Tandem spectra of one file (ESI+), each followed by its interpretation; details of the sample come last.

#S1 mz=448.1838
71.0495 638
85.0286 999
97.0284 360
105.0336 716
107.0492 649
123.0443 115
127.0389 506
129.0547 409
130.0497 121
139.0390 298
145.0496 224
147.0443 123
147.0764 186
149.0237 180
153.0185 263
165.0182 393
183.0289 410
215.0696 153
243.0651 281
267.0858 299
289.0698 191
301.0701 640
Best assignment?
Low-mass fragments fit 147.0764 C5H11N2O3+, 130.0497 C5H8NO3+, 85.0286 C4H5O2+, 71.0495 C4H7O+. Formula: undetermined. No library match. tR 1.9 min.

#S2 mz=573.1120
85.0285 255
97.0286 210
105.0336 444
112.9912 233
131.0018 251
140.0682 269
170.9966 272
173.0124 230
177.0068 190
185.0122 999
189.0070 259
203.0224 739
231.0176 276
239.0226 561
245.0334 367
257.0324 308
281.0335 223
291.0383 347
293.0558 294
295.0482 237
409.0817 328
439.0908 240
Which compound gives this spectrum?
Low-mass fragments fit 85.0285 C4H5O2+. Formula: undetermined. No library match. tR 1.9 min.

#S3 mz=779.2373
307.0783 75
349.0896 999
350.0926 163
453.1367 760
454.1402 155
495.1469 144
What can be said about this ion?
Tentative composition C34H44NaO19+. Confidence 0.73. tR 1.8 min.
Annotated peaks: 307.0783: C13H16NaO7+

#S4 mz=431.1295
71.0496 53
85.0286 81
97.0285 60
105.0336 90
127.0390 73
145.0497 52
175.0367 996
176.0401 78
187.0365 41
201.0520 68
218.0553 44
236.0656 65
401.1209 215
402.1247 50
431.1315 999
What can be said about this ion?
Ion C20H24NaO9+, likely [M+Na]+ of C20H24O9; structure open. Confidence 0.86. tR 1.9 min.
Annotated peaks: 71.0496: C4H7O+ | 85.0286: C4H5O2+ | 97.0285: C5H5O2+ | 105.0336: C7H5O+ | 127.0390: C6H7O3+ | 145.0497: C6H9O4+ | 175.0367: C8H8NaO3+ | 187.0365: C9H8NaO3+ | 201.0520: C10H10NaO3+ | 401.1209: C19H22NaO8+ loss of CH2O | 431.1315: C20H24NaO9+ precursor
Ranked candidates for C20H24O9 [M+Na]+: COc1cc(C(=O)C(CO)Oc2ccc(C(O)C(O)CO)cc2OC)ccc1O (in silico), p=0.15 | not listed, p=0.85

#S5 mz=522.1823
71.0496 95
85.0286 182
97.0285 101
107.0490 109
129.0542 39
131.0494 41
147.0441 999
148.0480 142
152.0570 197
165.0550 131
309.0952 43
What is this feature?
Tentative composition C21H32NO14+. Confidence 0.60. tR 1.7 min.
Annotated peaks: 71.0496: C4H7O+ | 85.0286: C4H5O2+ | 97.0285: C5H5O2+ | 107.0490: C7H7O+ | 131.0494: C9H7O+ | 165.0550: C9H9O3+ | 309.0952: C15H17O7+
Ranked candidates for C21H28O14 [M+NH4]+: O=C(C=Cc1ccc(O)cc1)C1(O)C(O)C(O)OC(CO)(OC2OC(CO)C(O)C(O)C2O)C1O, p=0.12 | O=C(C=Cc1ccc(O)cc1)C(=O)C(O)C(O)(OC1OC(CO)C(O)C(O)C1O)C(O)C(O)CO, p=0.03 | not listed, p=0.85

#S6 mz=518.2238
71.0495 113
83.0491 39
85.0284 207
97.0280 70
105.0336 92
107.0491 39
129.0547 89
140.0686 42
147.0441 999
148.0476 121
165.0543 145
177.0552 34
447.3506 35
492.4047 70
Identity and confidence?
Ion C23H36NO12+, likely [M+NH4]+ of C23H32O12; structure open. Confidence 0.81. tR 1.9 min.
Annotated peaks: 71.0495: C4H7O+ | 85.0284: C4H5O2+ | 97.0280: C5H5O2+ | 105.0336: C7H5O+ | 129.0547: C6H9O3+ | 165.0543: C9H9O3+

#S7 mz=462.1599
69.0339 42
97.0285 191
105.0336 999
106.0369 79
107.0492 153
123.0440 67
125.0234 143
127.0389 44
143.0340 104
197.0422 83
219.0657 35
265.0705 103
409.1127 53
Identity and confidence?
Ion C19H28NO12+, likely [M+NH4]+ of C19H24O12; structure open. Confidence 0.76. tR 1.8 min.
Annotated peaks: 69.0339: C4H5O+ | 97.0285: C5H5O2+ | 105.0336: C7H5O+ | 107.0492: C7H7O+ | 123.0440: C7H7O2+ | 125.0234: C6H5O3+ | 127.0389: C6H7O3+ | 143.0340: C6H7O4+ | 265.0705: C13H13O6+ loss of C6H15NO6 | 409.1127: C19H21O10+ loss of 2 H2O + NH3

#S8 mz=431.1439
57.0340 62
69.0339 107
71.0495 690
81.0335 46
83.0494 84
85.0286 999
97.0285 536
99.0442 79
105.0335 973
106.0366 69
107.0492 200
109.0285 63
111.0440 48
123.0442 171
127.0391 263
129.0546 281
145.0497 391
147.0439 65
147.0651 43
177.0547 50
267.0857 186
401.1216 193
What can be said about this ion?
Low-mass fragments fit 85.0286 C4H5O2+, 71.0495 C4H7O+, 69.0339 C4H5O+, 57.0340 C3H5O+. Tentative formulas, best first: C21H23N2O8+ 0.22. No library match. tR 1.7 min.

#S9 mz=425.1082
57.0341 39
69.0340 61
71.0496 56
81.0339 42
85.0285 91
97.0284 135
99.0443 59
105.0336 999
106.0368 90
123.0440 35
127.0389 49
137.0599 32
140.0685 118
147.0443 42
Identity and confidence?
Tentative composition C19H21O11+. Confidence 0.51. tR 1.7 min.
Annotated peaks: 69.0340: C4H5O+ | 71.0496: C4H7O+ | 81.0339: C5H5O+ | 85.0285: C4H5O2+ | 97.0284: C5H5O2+ | 99.0443: C5H7O2+ | 105.0336: C7H5O+ | 127.0389: C6H7O3+

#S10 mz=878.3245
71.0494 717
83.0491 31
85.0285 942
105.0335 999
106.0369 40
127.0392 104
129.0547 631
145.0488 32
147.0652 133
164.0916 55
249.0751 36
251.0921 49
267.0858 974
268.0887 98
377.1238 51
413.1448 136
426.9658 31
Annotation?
Tentative composition C38H56NO22+. Another ion of the same compound would help confirm this. Confidence 0.69. tR 1.8 min.
Annotated peaks: 71.0494: C4H7O+ | 85.0285: C4H5O2+ | 105.0335: C7H5O+ | 127.0392: C6H7O3+ | 129.0547: C6H9O3+ | 147.0652: C6H11O4+ | 164.0916: C6H14NO4+ | 251.0921: C13H15O5+ | 267.0858: C13H15O6+ | 377.1238: C19H21O8+ | 413.1448: C19H25O10+

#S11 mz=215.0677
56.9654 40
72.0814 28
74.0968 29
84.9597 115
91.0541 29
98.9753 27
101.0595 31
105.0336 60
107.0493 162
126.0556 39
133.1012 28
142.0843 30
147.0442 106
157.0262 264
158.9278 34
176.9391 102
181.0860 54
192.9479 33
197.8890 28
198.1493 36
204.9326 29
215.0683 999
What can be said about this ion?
Tentative composition C11H12NaO3+. tR 1.8 min.

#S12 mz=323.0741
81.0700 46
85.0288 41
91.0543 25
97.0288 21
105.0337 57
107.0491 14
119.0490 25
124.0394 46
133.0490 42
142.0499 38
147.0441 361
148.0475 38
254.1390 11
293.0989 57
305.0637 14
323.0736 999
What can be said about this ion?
Low-mass fragments fit 142.0499 C6H8NO3+, 91.0543 C7H7+, 85.0288 C4H5O2+, 81.0700 C6H9+. Tentative formulas, best first: C9H16N4O7P+ 0.15. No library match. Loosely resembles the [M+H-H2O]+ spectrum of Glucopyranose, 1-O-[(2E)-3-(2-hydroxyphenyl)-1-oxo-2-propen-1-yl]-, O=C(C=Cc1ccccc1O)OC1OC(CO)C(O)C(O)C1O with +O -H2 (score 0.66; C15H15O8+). tR 1.9 min.

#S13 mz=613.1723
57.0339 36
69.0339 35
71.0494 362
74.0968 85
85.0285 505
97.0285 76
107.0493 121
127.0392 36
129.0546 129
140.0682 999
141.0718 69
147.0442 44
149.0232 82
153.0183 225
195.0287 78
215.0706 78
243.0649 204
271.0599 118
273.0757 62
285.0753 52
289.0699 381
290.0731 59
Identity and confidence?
Losses from the precursor: C12H20O10 to 289.0699. Low-mass fragments fit 85.0285 C4H5O2+, 74.0968 C4H12N+. Formula: undetermined. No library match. tR 1.9 min.

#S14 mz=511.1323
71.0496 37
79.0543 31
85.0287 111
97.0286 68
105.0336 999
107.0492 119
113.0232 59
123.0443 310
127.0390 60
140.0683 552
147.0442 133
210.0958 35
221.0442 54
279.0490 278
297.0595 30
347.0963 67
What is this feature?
Low-mass fragments fit 113.0232 C5H5O3+, 85.0287 C4H5O2+. Formula: undetermined. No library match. tR 1.7 min.

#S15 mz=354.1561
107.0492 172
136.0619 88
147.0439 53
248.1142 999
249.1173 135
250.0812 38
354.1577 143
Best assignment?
Formula: undetermined. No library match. tR 1.8 min.

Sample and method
Organism: Mus musculus
Acquired on: Q Exactive
Preparation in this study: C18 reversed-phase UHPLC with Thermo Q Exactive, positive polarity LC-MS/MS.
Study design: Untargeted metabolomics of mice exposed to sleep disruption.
Treatment: sleep disruption (group not specified)
Method: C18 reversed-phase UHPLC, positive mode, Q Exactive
Strain: C57BL/6N
Study: ONR MouseStudy
